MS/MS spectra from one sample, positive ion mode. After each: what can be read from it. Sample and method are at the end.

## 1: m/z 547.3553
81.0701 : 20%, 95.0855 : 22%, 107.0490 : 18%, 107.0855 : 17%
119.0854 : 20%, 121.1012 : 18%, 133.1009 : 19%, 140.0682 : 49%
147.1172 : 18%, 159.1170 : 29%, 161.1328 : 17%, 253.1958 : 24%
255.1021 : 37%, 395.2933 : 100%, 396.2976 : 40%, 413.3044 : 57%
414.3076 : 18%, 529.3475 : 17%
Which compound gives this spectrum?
Neutral losses: H2O to 529.3475. By mass alone: 161.1328 C12H17+, 159.1170 C12H15+, 147.1172 C11H15+, 119.0854 C9H11+, 107.0855 C8H11+, 95.0855 C7H11+, 81.0701 C6H9+. Formula: undetermined. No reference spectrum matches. It comes off at 248 s.

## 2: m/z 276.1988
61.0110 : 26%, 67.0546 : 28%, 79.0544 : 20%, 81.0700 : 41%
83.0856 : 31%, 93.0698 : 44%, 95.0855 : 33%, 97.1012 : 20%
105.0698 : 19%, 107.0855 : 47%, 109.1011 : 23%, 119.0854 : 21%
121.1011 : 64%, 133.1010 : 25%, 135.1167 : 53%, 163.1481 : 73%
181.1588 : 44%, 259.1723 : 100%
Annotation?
Ion formula probably C14H30NO2S+. It comes off at 247 s.
Annotated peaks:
61.0110 = C2H5S+
67.0546 = C5H7+
79.0544 = C6H7+
81.0700 = C6H9+
83.0856 = C6H11+
93.0698 = C7H9+
95.0855 = C7H11+
97.1012 = C7H13+
105.0698 = C8H9+
107.0855 = C8H11+
109.1011 = C8H13+
119.0854 = C9H11+
135.1167 = C10H15+
163.1481 = C12H19+
181.1588 = C12H21O+ (loss of C2H9NOS)
259.1723 = C14H27O2S+ (loss of NH3)

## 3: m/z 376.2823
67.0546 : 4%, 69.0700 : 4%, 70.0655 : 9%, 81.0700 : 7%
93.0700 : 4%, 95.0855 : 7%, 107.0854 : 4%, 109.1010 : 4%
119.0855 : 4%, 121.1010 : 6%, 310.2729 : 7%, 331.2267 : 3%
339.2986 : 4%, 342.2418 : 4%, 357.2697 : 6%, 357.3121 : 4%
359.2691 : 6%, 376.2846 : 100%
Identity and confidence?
Ion formula probably C23H38NO3+. It comes off at 246 s.
Annotated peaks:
67.0546 = C5H7+
69.0700 = C5H9+
70.0655 = C4H8N+
81.0700 = C6H9+
93.0700 = C7H9+
95.0855 = C7H11+
107.0854 = C8H11+
109.1010 = C8H13+
119.0855 = C9H11+
310.2729 = C19H36NO2+ (loss of C4H2O)
331.2267 = C21H31O3+ (loss of C2H7N)
342.2418 = C22H32NO2+ (loss of CH6O)
376.2846 = precursor

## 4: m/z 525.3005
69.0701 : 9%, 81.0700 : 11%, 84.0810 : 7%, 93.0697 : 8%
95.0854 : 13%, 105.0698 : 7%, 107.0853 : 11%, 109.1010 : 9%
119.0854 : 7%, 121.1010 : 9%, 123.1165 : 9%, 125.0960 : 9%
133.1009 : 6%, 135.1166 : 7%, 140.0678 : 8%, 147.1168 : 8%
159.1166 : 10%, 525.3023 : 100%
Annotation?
By mass alone: 159.1166 C12H15+, 147.1168 C11H15+, 135.1166 C10H15+, 123.1165 C9H15+, 119.0854 C9H11+, 109.1010 C8H13+, 107.0853 C8H11+, 105.0698 C8H9+, 95.0854 C7H11+, 93.0697 C7H9+, 84.0810 C5H10N+, 81.0700 C6H9+, 69.0701 C5H9+. Formula: undetermined. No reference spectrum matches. It comes off at 241 s.

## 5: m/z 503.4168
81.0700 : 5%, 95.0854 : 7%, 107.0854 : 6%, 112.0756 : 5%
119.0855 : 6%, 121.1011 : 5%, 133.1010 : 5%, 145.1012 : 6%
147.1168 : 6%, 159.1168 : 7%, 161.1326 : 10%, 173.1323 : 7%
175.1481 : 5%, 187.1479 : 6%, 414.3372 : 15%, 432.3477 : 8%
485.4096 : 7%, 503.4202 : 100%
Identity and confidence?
Ion formula probably C31H55N2O3+. It comes off at 242 s.
Candidates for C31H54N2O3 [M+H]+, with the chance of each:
CC(CCC(=O)NCCCN1CCCC1)C1CCC2C3C(O)CC4CC(O)CCC4(C)C3CCC12C 11%
CC(CCC(=O)NCCCN1CCCC1)C1CCC2C3CC(O)C4CC(O)CCC4(C)C3CCC12C (in silico) 3%
other 86%
Annotated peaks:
81.0700 = C6H9+
95.0854 = C7H11+
107.0854 = C8H11+
112.0756 = C6H10NO+
119.0855 = C9H11+
145.1012 = C11H13+
147.1168 = C11H15+
159.1168 = C12H15+
161.1326 = C12H17+
173.1323 = C13H17+
175.1481 = C13H19+
187.1479 = C14H19+
414.3372 = C27H44NO2+ (loss of C4H11NO)
432.3477 = C27H46NO3+ (loss of C4H9N)
485.4096 = C31H53N2O2+ (loss of H2O)
503.4202 = precursor

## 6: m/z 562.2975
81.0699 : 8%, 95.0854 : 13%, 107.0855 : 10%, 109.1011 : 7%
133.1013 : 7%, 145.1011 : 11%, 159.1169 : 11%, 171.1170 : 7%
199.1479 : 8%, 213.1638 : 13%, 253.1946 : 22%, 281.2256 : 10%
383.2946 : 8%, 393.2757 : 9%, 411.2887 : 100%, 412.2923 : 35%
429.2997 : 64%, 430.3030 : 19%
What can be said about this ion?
By mass alone: 171.1170 C13H15+, 159.1169 C12H15+, 145.1011 C11H13+, 109.1011 C8H13+, 107.0855 C8H11+, 95.0854 C7H11+, 81.0699 C6H9+. Candidate ion formulas, none certain: C28H45NNaO9+ 0.12. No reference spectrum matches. It comes off at 242 s.

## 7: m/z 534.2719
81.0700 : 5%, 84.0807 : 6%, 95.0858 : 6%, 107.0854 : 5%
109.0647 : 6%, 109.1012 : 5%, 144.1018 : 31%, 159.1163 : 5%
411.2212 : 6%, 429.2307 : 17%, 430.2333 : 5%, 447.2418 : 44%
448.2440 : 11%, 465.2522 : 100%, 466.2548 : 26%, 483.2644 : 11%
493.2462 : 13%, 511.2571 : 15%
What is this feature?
By mass alone: 95.0858 C7H11+, 84.0807 C5H10N+, 81.0700 C6H9+. Candidate ion formulas, none certain: C25H44NO9S+ 0.14. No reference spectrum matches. It comes off at 244 s.

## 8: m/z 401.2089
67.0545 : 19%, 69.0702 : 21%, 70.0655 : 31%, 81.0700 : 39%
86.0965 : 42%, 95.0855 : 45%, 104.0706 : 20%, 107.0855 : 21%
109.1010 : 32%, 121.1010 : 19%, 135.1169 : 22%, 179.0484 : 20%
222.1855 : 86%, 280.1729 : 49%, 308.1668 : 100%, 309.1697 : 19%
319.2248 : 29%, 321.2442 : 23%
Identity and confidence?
C19H33N2O5S+; most likely C19H32N2O5S as [M+H]+. No structure assigned. A better scan would help confirm this. It comes off at 245 s.
Annotated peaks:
67.0545 = C5H7+
69.0702 = C5H9+
70.0655 = C4H8N+
81.0700 = C6H9+
86.0965 = C5H12N+
95.0855 = C7H11+
104.0706 = C4H10NO2+
107.0855 = C8H11+
109.1010 = C8H13+
135.1169 = C10H15+
222.1855 = C14H24NO+
280.1729 = C16H26NOS+
308.1668 = C17H26NO2S+ (loss of C2H7NO3)
319.2248 = C15H31N2O5+ (loss of C4H2S)

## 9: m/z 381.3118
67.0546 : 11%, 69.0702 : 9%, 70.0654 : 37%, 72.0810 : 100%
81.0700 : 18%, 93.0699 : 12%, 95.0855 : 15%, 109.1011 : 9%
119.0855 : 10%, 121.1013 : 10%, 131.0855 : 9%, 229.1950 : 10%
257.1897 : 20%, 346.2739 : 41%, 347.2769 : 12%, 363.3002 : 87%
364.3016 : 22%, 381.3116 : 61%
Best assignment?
C22H41N2O3+; most likely C22H40N2O3 as [M+H]+. No structure assigned. It comes off at 245 s.
Candidates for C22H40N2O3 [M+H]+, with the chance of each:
CCCCCC(O)C=CC1CCC(=O)C1CCCCC(=O)NCCCCN (in silico) 10%
other 90%
Annotated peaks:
67.0546 = C5H7+
69.0702 = C5H9+
70.0654 = C4H8N+
72.0810 = C4H10N+
81.0700 = C6H9+
93.0699 = C7H9+
95.0855 = C7H11+
109.1011 = C8H13+
119.0855 = C9H11+
131.0855 = C10H11+
346.2739 = C22H36NO2+ (loss of H2O + NH3)
363.3002 = C22H39N2O2+ (loss of H2O)
381.3116 = precursor

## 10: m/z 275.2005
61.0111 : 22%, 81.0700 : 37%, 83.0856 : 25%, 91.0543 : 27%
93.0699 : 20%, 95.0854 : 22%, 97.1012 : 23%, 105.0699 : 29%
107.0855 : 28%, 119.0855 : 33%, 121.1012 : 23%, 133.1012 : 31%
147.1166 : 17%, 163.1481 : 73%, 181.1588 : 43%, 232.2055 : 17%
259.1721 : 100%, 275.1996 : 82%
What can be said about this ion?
The ion is C18H27O2+. It comes off at 246 s.
Annotated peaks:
81.0700 = C6H9+
83.0856 = C6H11+
91.0543 = C7H7+
93.0699 = C7H9+
95.0854 = C7H11+
97.1012 = C7H13+
105.0699 = C8H9+
107.0855 = C8H11+
119.0855 = C9H11+
147.1166 = C11H15+
163.1481 = C12H19+
181.1588 = C12H21O+ (loss of C6H6O)
275.1996 = precursor

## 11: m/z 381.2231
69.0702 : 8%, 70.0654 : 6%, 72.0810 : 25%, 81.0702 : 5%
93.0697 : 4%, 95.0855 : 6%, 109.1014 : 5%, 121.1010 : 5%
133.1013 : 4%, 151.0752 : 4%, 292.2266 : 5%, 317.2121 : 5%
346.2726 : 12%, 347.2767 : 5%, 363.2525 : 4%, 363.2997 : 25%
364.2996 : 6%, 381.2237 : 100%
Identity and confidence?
By mass alone: 109.1014 C8H13+, 95.0855 C7H11+, 93.0697 C7H9+, 81.0702 C6H9+, 72.0810 C4H10N+, 70.0654 C4H8N+, 69.0702 C5H9+. Formula: undetermined. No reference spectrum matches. It comes off at 247 s.

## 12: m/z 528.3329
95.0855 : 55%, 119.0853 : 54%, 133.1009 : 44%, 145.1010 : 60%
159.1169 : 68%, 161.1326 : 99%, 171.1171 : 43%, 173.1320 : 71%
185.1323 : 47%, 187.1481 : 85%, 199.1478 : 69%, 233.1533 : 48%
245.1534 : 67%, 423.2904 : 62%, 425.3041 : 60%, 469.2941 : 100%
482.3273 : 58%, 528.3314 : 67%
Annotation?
C31H46NO6+; most likely C31H45NO6 as [M+H]+. No structure assigned. It comes off at 246 s.
Annotated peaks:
95.0855 = C7H11+
119.0853 = C9H11+
145.1010 = C11H13+
159.1169 = C12H15+
161.1326 = C12H17+
171.1171 = C13H15+
173.1320 = C13H17+
185.1323 = C14H17+
187.1481 = C14H19+
199.1478 = C15H19+
233.1533 = C15H21O2+
245.1534 = C16H21O2+
423.2904 = C28H39O3+
425.3041 = C28H41O3+
469.2941 = C29H41O5+ (loss of C2H5NO)
482.3273 = C30H44NO4+ (loss of CH2O2)
528.3314 = precursor

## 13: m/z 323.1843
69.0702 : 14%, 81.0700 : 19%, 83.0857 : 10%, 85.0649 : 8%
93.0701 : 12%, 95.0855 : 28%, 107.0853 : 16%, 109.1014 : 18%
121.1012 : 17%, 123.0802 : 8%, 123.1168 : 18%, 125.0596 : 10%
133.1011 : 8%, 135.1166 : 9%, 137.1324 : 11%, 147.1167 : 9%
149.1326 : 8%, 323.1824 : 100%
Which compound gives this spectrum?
Ion formula probably C18H27O5+. A better scan would help confirm this. It comes off at 239 s.
Annotated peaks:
69.0702 = C5H9+
81.0700 = C6H9+
83.0857 = C6H11+
85.0649 = C5H9O+
93.0701 = C7H9+
95.0855 = C7H11+
107.0853 = C8H11+
109.1014 = C8H13+
123.0802 = C8H11O+
123.1168 = C9H15+
125.0596 = C7H9O2+
135.1166 = C10H15+
137.1324 = C10H17+
147.1167 = C11H15+
149.1326 = C11H17+
323.1824 = precursor

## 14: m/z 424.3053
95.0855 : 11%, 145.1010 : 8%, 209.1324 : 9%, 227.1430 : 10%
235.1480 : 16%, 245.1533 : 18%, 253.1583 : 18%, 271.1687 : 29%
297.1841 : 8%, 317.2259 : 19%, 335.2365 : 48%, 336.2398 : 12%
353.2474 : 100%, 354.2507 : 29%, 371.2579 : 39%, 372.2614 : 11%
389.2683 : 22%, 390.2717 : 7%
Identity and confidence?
[M+NH4]+ of C24H38O5; best candidate, uncertain: 7-Ketodeoxycholic acid, CC(CCC(=O)O)C1CCC2C3C(=O)CC4CC(O)CCC4(C)C3CC(O)C12C. It comes off at 238 s.
Candidates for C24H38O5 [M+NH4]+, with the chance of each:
7-Ketodeoxycholic acid, CC(CCC(=O)O)C1CCC2C3C(=O)CC4CC(O)CCC4(C)C3CC(O)C12C 66%
other 34%
Annotated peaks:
95.0855 = C7H11+
145.1010 = C11H13+
209.1324 = C16H17+
227.1430 = C16H19O+
335.2365 = C24H31O+ (loss of H11NO4)
353.2474 = C24H33O2+ (loss of H9NO3)
371.2579 = C24H35O3+ (loss of 2 H2O + NH3)
389.2683 = C24H37O4+ (loss of H2O + NH3)

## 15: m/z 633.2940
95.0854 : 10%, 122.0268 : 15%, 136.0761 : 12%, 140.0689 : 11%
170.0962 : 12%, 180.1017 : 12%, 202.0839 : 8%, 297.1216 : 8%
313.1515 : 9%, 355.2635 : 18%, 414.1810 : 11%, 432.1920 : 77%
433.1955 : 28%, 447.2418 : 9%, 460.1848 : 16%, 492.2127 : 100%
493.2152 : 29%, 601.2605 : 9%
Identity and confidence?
By mass alone: 170.0962 C12H12N+, 136.0761 C8H10NO+, 95.0854 C7H11+. Formula: undetermined. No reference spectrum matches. It comes off at 243 s.

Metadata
Organism or sample type: Mus musculus
Acquired on: Q Exactive
Preparation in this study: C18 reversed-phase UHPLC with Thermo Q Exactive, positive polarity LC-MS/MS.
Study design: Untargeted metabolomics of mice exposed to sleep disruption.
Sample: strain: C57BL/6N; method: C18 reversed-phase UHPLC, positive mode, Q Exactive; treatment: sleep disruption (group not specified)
Data set: ONR MouseStudy
